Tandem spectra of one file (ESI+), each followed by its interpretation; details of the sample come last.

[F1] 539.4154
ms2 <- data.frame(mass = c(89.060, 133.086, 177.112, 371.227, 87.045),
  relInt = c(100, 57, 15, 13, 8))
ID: [M+H]+ of C28H58O9; a weak lead is Octaethylene glycol monododecyl ether, CCCCCCCCCCCCOCCOCCOCCOCCOCCOCCOCCOCCO or something close to it. (p = 0.52). tR 8 s.
Peaks:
  371.227 C16H35O9+
  177.112 C8H17O4+
  89.060 C4H9O2+
  87.045 C4H7O2+
Structure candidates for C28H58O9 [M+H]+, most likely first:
  Octaethylene glycol monododecyl ether, CCCCCCCCCCCCOCCOCCOCCOCCOCCOCCOCCOCCO: 46%
  other: 54%

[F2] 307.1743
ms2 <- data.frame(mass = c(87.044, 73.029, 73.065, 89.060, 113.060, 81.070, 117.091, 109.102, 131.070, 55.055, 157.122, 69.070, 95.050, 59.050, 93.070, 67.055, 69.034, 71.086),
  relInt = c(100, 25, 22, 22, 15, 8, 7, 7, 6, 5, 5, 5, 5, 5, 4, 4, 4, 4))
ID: Ranked ion formulas (unconfirmed): C14H27O7+, score 0.86. The first would be C14H26O7 as [M+H]+. Under C14H27O7+: peaks explained: 157.122 C9H17O2+, 131.070 C6H11O3+, 117.091 C6H13O2+, 113.060 C6H9O2+, 109.102 C8H13+, 95.050 C6H7O+, 93.070 C7H9+, 89.060 C4H9O2+, 87.044 C4H7O2+, 81.070 C6H9+, 73.065 C4H9O+, 73.029 C3H5O2+, 71.086 C5H11+, 69.070 C5H9+, 69.034 C4H5O+, 67.055 C5H7+, 59.050 C3H7O+, 55.055 C4H7+. tR 10 s.

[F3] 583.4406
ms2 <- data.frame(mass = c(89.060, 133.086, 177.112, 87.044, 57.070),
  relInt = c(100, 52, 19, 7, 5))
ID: [M+H]+ of C30H62O10; probably Polidocanol, CCCCCCCCCCCCOCCOCCOCCOCCOCCOCCOCCOCCOCCO or a near isomer. Class: Organooxygen compounds. (p = 0.86). tR 10 s.
Peaks:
  177.112 C8H17O4+
  89.060 C4H9O2+
  87.044 C4H7O2+
  57.070 C4H9+
Structure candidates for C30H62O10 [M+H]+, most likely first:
  Polidocanol, CCCCCCCCCCCCOCCOCCOCCOCCOCCOCCOCCOCCOCCO: 47%
  other: 53%

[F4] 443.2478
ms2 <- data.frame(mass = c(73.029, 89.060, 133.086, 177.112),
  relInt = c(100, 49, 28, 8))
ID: Likely formula C19H38O11 ([M+H]+, ion C19H39O11+). (p = 0.76). tR 10 s.
Peaks:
  177.112 C8H17O4+
  89.060 C4H9O2+
  73.029 C3H5O2+
Structure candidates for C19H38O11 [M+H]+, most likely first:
  O=COCCOCCOCCOCCOCCOCCOCCOCCOCCO (in silico): 17%
  O=C(O)CCOCCOCCOCCOCCOCCOCCOCCOCCO: 5%
  other: 78%

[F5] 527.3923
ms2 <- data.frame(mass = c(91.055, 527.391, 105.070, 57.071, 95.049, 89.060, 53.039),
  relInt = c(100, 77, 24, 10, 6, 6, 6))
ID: Ranked ion formulas (unconfirmed): C30H55O7+, score 0.78. The first would be C30H54O7 as [M+H]+. Under C30H55O7+: main product ions: 105.070 C8H9+, 95.049 C6H7O+, 91.055 C7H7+, 57.071 C4H9+, 53.039 C4H5+. tR 11 s.

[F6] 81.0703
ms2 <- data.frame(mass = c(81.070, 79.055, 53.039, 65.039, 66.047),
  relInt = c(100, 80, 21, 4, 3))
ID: Precursor loses C2H4 to 53.039. Fragments with one fitting formula: 79.055 C6H7+, 53.039 C4H5+. tR 11 s.

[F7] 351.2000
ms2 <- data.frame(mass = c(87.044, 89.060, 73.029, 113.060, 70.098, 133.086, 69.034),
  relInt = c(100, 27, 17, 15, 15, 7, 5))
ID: Likely formula C16H30O8 ([M+H]+, ion C16H31O8+). (p = 0.83). tR 12 s.
Peaks:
  113.060 C6H9O2+
  89.060 C4H9O2+
  87.044 C4H7O2+
  73.029 C3H5O2+
  69.034 C4H5O+

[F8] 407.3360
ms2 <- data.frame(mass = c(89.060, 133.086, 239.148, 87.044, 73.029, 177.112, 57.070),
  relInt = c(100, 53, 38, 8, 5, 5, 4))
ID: [M+H]+ of C22H46O6; probably Laureth-5, CCCCCCCCCCCCOCCOCCOCCOCCOCCO or a near isomer. Class: Organooxygen compounds. (p = 0.75). tR 13 s.
Peaks:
  87.044 C4H7O2+
  73.029 C3H5O2+
  57.070 C4H9+
Structure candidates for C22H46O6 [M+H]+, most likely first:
  Laureth-5, CCCCCCCCCCCCOCCOCCOCCOCCOCCO: 36%
  CCCCCCCCC(C)CCOCCOCCOCCOCCOCCO: 4%
  CCCCCCC(C)CCCCOCCOCCOCCOCCOCCO: 3%
  other: 57%

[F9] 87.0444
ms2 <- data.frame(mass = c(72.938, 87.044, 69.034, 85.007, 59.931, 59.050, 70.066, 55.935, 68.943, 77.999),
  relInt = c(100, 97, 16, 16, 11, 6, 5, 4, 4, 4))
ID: Likely formula C4H6O2 ([M+H]+, ion C4H7O2+). tR 13 s.

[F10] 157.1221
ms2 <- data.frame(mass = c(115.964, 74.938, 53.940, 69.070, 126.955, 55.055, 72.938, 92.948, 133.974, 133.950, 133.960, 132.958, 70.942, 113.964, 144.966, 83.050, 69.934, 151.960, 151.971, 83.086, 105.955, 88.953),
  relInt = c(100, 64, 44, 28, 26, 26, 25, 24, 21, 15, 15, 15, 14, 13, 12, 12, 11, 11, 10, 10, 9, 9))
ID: Ion formula probably C9H17O2+. Some main peaks are unassigned, so the spectrum may be mixed. tR 13 s.

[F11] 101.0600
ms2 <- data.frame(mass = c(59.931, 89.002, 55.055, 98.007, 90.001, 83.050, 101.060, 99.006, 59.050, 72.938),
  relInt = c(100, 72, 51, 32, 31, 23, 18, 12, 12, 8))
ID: Composition C5H9O2+; not identified further. A better scan would help confirm this. Some main peaks are unassigned, so the spectrum may be mixed. tR 14 s.

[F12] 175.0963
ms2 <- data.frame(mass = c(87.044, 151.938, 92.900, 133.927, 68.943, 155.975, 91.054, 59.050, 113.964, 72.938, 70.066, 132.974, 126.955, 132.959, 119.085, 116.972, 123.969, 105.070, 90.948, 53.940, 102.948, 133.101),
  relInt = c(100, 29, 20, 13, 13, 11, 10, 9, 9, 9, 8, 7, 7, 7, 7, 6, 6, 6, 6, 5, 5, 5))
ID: Ion formula probably C8H15O4+. (p = 0.71). tR 14 s.
Peaks:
  91.054 C7H7+
  87.044 C4H7O2+
  59.050 C3H7O+
Structure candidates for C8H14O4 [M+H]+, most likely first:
  Fructone, CCOC(=O)CC1(C)OCCO1: 6%
  propyl 1,4-dioxane-2-carboxylate, CCCOC(=O)C1COCCO1: 4%
  other: 90%

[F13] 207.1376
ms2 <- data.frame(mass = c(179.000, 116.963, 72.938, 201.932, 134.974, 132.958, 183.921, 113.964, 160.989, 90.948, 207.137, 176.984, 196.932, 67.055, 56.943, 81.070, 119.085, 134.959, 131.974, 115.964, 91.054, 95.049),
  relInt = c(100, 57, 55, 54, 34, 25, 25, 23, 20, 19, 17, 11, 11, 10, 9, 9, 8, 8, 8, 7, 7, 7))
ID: Ion formula probably C13H19O2+. Some main peaks are unassigned, so the spectrum may be mixed. tR 14 s.

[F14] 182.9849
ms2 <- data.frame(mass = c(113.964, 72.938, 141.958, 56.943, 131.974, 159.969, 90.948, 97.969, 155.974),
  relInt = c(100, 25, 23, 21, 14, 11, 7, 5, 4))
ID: Likely inorganic or metal-containing ion. (p = 0.80). tR 14 s.

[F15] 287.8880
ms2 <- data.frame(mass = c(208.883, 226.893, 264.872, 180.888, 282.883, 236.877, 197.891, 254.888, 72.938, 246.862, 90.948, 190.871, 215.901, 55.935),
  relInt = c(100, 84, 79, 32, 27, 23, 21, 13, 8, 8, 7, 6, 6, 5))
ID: Likely inorganic or metal-containing ion. (p = 0.80). tR 14 s.

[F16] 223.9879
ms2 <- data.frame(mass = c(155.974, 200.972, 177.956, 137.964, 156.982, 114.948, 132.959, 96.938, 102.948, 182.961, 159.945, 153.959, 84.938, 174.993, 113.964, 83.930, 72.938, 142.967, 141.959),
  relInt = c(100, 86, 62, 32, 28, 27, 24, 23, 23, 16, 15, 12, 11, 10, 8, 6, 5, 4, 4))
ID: Likely inorganic or metal-containing ion. (p = 0.80). tR 15 s.

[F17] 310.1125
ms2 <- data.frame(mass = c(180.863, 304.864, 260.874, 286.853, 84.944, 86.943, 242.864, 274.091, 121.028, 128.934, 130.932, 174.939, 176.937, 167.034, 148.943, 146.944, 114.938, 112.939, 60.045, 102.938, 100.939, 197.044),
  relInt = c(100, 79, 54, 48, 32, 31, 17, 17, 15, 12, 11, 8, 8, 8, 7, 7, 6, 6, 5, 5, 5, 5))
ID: Likely formula C11H19NO9 ([M+H]+, ion C11H20NO9+). Some main peaks are unassigned, so the spectrum may be mixed. tR 15 s.

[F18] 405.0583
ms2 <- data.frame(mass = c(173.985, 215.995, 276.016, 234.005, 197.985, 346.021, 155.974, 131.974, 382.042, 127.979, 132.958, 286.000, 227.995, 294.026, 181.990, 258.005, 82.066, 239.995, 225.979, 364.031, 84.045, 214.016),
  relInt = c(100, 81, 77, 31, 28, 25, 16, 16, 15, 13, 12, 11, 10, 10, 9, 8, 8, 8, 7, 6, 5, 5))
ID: Precursor loses C5H7NO3 to 276.016. Fragments with one fitting formula: 82.066 C5H8N+. tR 15 s.

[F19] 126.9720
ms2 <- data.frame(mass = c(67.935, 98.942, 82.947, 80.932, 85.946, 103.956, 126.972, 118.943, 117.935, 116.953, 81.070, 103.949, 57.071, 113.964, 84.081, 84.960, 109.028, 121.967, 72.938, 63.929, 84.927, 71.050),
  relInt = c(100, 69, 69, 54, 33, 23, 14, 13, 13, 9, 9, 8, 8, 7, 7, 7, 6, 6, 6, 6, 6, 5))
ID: Likely inorganic or metal-containing ion. (p = 0.65). tR 15 s.

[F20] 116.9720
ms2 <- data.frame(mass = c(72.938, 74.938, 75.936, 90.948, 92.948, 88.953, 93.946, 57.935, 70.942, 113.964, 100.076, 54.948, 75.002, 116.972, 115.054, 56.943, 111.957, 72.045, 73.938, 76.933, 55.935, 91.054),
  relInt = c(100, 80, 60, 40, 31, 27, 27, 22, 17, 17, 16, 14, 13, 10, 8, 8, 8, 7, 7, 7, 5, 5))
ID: Likely inorganic or metal-containing ion. (p = 0.65). tR 15 s.

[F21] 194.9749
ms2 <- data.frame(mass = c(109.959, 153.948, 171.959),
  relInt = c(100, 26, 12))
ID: Likely inorganic or metal-containing ion. (p = 0.80). tR 16 s.

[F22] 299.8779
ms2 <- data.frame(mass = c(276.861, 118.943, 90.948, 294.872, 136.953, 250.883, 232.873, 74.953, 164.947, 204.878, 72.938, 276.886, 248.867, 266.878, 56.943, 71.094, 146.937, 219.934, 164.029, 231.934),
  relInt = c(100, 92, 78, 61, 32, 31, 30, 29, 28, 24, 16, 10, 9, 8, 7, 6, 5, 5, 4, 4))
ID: Likely inorganic or metal-containing ion. (p = 0.80). tR 16 s.

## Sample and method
Instrument: q-exactive plus
Run type: pooled QC
Study: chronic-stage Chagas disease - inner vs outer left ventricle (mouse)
